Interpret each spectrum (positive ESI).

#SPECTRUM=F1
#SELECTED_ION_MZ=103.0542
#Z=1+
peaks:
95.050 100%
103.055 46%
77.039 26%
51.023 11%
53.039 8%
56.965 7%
Composition C8H7+; not identified further. Much of the strong signal is not assigned to this ion. Eluted at 9.1 min.

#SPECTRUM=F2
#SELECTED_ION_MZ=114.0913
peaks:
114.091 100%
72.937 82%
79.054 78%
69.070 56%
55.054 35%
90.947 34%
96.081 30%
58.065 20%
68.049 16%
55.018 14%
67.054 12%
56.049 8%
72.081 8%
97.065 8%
C6H12NO+; most likely C6H11NO as [M+H]+. No structure assigned. Eluted at 9.1 min.
Annotated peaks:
- 55.018 C3H3O+
- 55.054 C4H7+
- 56.049 C3H6N+
- 58.065 C3H8N+
- 67.054 C5H7+
- 68.049 C4H6N+
- 69.070 C5H9+
- 72.081 C4H10N+
- 79.054 C6H7+
- 96.081 C6H10N+
- 97.065 C6H9O+
- 114.091 C6H12NO+ precursor
Structure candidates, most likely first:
- Caprolactam, OC1=NCCCCC1 as [M+H]+, p=0.12
- Aminocaproic acid, NCCCCCC(=O)O as [M+H-H2O]+, p=0.04
- Leucine, CC(C)CC(N)C(=O)O as [M+H-H2O]+, p=0.04
- 3-iminohexan-2-one, CCCC(=N)C(C)=O as [M+H]+, p=0.03
- none of these, p=0.77

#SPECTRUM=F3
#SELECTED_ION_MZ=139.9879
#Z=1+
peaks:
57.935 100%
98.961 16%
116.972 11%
Likely inorganic or metal-containing ion. Eluted at 9.3 min.

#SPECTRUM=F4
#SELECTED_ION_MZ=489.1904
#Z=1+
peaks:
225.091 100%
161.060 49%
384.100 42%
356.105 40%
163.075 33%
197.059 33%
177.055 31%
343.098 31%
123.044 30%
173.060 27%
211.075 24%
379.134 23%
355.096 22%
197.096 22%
Best ion formula, uncertain: C29H29O7+. Eluted at 9.3 min.
Annotated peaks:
- 123.044 C7H7O2+
- 161.060 C10H9O2+
- 163.075 C10H11O2+
- 173.060 C11H9O2+
- 177.055 C10H9O3+
- 197.059 C13H9O2+
- 197.096 C14H13O+
- 211.075 C14H11O2+
- 225.091 C15H13O2+
- 355.096 C23H15O4+
- 356.105 C23H16O4+•

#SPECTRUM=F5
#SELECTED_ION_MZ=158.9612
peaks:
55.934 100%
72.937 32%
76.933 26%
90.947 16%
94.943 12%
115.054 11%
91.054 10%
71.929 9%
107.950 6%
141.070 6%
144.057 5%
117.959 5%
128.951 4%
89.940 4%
Likely inorganic or metal-containing ion. Eluted at 9.3 min.

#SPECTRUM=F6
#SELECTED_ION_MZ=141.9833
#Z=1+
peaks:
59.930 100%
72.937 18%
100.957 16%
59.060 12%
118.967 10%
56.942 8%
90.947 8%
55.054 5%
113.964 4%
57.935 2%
Likely inorganic or metal-containing ion. Eluted at 9.1 min.

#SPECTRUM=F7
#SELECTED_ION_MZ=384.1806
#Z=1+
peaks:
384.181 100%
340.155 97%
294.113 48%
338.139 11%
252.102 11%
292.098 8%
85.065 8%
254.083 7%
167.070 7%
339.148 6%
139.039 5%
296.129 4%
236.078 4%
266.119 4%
Best ion formula, uncertain: C22H26NO5+. Eluted at 9.4 min.

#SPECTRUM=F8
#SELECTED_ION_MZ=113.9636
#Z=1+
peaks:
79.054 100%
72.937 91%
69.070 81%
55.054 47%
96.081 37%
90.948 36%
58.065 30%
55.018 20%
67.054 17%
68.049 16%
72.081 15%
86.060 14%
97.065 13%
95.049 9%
Not annotated. Eluted at 9.2 min.

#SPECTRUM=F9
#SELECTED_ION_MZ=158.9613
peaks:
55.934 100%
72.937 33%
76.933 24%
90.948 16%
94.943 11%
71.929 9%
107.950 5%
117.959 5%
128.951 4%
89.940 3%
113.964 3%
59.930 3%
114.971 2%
Likely inorganic or metal-containing ion. Eluted at 9.2 min.

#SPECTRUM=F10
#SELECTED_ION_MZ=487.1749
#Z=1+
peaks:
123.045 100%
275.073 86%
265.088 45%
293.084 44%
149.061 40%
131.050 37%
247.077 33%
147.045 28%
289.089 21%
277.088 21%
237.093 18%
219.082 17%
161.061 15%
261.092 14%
Likely calcium adduct ion: CaC17H37NO10S+. Eluted at 9.1 min.

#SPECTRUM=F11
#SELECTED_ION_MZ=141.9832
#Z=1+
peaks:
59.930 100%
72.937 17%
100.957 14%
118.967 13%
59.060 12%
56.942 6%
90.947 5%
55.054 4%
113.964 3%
Likely inorganic or metal-containing ion. Eluted at 9.3 min.

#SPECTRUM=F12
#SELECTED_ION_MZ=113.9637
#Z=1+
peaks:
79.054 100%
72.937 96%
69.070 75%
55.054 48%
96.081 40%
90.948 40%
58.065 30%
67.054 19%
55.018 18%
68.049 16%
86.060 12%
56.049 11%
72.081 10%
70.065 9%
Unassigned. Eluted at 9.1 min.

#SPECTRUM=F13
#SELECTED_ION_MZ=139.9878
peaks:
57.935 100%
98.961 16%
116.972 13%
Likely inorganic or metal-containing ion. Eluted at 9.2 min.

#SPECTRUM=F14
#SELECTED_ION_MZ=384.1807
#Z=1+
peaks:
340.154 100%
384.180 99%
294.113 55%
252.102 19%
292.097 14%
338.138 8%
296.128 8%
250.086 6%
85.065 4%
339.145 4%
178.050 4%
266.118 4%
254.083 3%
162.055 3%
Best ion formula, uncertain: C22H26NO5+. Eluted at 9.3 min.
Annotated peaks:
- 85.065 C5H9O+
- 250.086 C16H12NO2+
- 252.102 C16H14NO2+
- 294.113 C18H16NO3+
- 296.128 C18H18NO3+
- 338.138 C20H20NO4+
- 340.154 C20H22NO4+
- 384.180 C22H26NO5+ precursor

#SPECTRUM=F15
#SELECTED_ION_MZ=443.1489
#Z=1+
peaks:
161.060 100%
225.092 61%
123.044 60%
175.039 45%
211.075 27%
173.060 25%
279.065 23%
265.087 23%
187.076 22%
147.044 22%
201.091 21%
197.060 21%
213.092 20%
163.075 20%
[M+H]+ of C27H22O6; a weak lead is Mulberrofuran H, CC12C=C(c3c(O)cc(-c4cc5ccc(O)cc5o4)cc3O)CC(C1)c1ccc(O)cc1O2 or something close to it. Class: 2-arylbenzofuran flavonoids. Eluted at 9.4 min.
Annotated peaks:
- 123.044 C7H7O2+
- 147.044 C9H7O2+
- 161.060 C10H9O2+
- 163.075 C10H11O2+
- 173.060 C11H9O2+
- 175.039 C10H7O3+
- 187.076 C12H11O2+
- 197.060 C13H9O2+
- 201.091 C13H13O2+
- 211.075 C14H11O2+
- 279.065 C17H11O4+
Structure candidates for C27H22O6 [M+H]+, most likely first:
- Mulberrofuran H, CC12C=C(c3c(O)cc(-c4cc5ccc(O)cc5o4)cc3O)CC(C1)c1ccc(O)cc1O2, p=0.36
- none of these, p=0.64

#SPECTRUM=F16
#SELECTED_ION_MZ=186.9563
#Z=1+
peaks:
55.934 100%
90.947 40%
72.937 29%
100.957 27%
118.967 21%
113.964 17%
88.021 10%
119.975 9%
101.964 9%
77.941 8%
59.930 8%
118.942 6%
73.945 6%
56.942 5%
Likely inorganic or metal-containing ion. Eluted at 9.2 min.

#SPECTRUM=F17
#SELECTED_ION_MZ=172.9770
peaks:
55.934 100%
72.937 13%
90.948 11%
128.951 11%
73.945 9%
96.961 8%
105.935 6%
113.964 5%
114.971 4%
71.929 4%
Likely inorganic or metal-containing ion. Eluted at 9.3 min.

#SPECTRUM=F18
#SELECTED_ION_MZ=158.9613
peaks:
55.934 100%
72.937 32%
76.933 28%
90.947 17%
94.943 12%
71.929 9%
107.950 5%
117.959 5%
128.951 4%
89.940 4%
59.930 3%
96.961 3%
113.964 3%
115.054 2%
Likely inorganic or metal-containing ion. Eluted at 9.3 min.

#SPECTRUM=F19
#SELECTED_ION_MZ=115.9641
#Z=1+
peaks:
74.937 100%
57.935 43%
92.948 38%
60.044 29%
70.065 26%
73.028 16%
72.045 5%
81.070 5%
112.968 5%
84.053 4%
Likely nickel adduct ion: NiC2H4NO+. Eluted at 9.2 min.

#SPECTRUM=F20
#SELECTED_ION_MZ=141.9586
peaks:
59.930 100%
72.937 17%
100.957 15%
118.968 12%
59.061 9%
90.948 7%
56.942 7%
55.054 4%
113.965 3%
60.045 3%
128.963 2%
Likely inorganic or metal-containing ion. Eluted at 9.1 min.

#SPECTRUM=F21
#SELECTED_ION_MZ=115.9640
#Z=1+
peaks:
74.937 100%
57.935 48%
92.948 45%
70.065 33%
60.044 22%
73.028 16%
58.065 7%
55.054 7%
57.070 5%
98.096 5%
Likely nickel adduct ion: NiC2H4NO+. Eluted at 9.4 min.

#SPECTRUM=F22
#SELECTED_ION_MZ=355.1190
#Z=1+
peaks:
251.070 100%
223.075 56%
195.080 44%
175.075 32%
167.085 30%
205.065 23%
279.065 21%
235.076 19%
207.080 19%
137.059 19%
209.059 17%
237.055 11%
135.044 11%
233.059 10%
C20H19O6+; most likely C20H18O6 as [M+H]+. No structure assigned. Eluted at 9.2 min.
Annotated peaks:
- 135.044 C8H7O2+
- 137.059 C8H9O2+
- 167.085 C13H11+
- 175.075 C11H11O2+
- 195.080 C14H11O+
- 205.065 C15H9O+
- 207.080 C15H11O+
- 209.059 C14H9O2+
- 223.075 C15H11O2+
- 233.059 C16H9O2+
- 235.076 C16H11O2+
- 237.055 C15H9O3+
- 251.070 C16H11O3+
- 279.065 C17H11O4+

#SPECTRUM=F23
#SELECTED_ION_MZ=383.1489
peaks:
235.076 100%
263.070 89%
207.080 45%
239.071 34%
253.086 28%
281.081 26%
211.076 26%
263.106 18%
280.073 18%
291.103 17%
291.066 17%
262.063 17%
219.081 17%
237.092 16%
C22H23O6+; most likely C22H22O6 as [M+H]+. No structure assigned. Eluted at 9.2 min.
Annotated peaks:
- 207.080 C15H11O+
- 239.071 C15H11O3+
- 253.086 C16H13O3+
- 263.070 C17H11O3+
- 263.106 C18H15O2+
- 280.073 C17H12O4+•

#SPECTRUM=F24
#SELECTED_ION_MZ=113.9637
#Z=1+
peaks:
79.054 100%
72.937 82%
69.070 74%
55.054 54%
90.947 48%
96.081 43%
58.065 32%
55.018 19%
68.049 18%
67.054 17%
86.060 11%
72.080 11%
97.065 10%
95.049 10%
Unknown. Eluted at 9.3 min.

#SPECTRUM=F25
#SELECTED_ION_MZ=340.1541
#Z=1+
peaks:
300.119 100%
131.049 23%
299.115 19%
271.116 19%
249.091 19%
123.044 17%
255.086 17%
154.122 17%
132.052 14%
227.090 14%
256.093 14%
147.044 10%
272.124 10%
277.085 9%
Best ion formula, uncertain: C20H22NO4+. This scan alone may not settle the call. Much of the strong signal is not assigned to this ion. Eluted at 9.2 min.

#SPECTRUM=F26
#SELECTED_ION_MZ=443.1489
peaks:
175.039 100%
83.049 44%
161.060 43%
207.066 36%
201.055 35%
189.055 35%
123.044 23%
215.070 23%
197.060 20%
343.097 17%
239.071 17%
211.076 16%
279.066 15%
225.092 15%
C27H23O6+; most likely C27H22O6 as [M+H]+. No structure assigned. Eluted at 9.3 min.
Annotated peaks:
- 83.049 C5H7O+
- 123.044 C7H7O2+
- 161.060 C10H9O2+
- 175.039 C10H7O3+
- 189.055 C11H9O3+
- 197.060 C13H9O2+
- 201.055 C12H9O3+
- 207.066 C11H11O4+
- 211.076 C14H11O2+
- 215.070 C13H11O3+
- 239.071 C15H11O3+
- 343.097 C22H15O4+
Structure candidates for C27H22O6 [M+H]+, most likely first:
- Mulberrofuran H, CC12C=C(c3c(O)cc(-c4cc5ccc(O)cc5o4)cc3O)CC(C1)c1ccc(O)cc1O2, p=0.49
- none of these, p=0.51

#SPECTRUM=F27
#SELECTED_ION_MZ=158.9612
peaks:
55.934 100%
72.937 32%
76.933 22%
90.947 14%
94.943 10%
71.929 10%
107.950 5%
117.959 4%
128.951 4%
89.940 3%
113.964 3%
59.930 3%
Likely inorganic or metal-containing ion. Eluted at 9.1 min.

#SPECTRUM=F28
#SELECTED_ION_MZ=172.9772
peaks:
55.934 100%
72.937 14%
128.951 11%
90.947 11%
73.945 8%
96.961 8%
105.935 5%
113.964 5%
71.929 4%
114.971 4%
Likely inorganic or metal-containing ion. Eluted at 9.2 min.

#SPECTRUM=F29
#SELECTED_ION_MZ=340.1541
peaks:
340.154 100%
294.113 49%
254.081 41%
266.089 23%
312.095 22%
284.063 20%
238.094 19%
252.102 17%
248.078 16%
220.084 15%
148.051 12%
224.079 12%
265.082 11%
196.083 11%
C20H22NO4+; most likely C20H21NO4 as [M+H]+. No structure assigned. Eluted at 9.4 min.

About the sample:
Species: Piper
MS platform: Orbitrap ID-X
Preparation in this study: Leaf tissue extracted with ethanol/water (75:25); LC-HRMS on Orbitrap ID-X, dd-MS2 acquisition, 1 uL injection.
Sample metadata: material: leaf; extract: ethanol/water 75:25; method: LC-HRMS Orbitrap ID-X, dd-MS2, 1 uL injection
Dataset: Piper Plants LC-HRMS Screening
MassIVE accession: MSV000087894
